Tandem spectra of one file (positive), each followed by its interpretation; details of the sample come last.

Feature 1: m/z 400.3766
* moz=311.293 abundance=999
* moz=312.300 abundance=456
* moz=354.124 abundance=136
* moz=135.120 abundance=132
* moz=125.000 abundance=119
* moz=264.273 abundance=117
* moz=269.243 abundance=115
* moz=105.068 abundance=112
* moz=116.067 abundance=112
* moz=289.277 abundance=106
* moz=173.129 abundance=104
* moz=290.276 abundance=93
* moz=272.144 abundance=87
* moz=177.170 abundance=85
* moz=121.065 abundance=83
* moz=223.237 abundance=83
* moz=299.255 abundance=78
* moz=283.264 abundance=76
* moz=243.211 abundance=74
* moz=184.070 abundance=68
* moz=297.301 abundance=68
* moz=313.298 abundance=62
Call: Best ion formula, uncertain: C24H50NO3+. A better scan would help confirm this. Confidence 0.85. Retention 8.2 min.

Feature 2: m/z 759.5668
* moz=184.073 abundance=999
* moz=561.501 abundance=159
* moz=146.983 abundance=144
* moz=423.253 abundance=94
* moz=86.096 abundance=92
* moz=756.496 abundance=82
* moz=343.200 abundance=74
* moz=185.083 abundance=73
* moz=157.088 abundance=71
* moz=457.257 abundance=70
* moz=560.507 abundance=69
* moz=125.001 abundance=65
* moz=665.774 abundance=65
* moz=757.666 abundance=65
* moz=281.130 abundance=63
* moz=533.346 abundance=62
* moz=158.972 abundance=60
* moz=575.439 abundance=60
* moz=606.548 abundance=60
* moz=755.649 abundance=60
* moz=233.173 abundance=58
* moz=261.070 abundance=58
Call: Likely formula C41H76NO8P ([M+NH4]+, ion C41H80N2O8P+). Likely class: Glycerophospholipids. Confidence 0.75. Retention 12.5 min.

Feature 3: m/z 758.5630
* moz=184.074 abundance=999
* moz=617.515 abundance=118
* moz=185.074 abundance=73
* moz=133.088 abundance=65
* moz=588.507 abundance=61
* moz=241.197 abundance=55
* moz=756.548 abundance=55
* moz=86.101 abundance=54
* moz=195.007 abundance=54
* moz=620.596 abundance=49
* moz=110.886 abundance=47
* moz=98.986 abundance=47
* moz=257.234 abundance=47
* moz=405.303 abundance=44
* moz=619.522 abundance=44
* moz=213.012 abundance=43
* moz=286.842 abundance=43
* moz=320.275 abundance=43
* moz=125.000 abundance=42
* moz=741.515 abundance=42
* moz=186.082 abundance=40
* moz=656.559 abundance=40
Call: A weak lead: PC 34:2, C42H80NO8P, [M+H]+. A better scan would help confirm this. Confidence 0.61. Retention 8.7 min.

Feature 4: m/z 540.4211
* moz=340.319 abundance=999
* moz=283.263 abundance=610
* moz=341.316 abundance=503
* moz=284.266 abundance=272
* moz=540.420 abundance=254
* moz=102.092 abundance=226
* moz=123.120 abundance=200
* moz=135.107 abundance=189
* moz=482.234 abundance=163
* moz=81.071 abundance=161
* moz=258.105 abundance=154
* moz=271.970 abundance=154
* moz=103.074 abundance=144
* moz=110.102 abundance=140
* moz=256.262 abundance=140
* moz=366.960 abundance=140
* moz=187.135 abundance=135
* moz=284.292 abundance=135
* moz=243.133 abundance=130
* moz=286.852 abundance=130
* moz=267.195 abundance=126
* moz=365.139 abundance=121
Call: Best ion formula, uncertain: C31H58NO6+. A better scan would help confirm this. Retention 7.8 min.

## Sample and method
Study organism: Homo sapiens
Mass spectrometer: maXis
Preparation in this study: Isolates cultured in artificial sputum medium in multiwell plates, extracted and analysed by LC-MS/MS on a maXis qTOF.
Material: culture
Medium: artificial sputum medium
Dataset: CF Strains ASM Media
MassIVE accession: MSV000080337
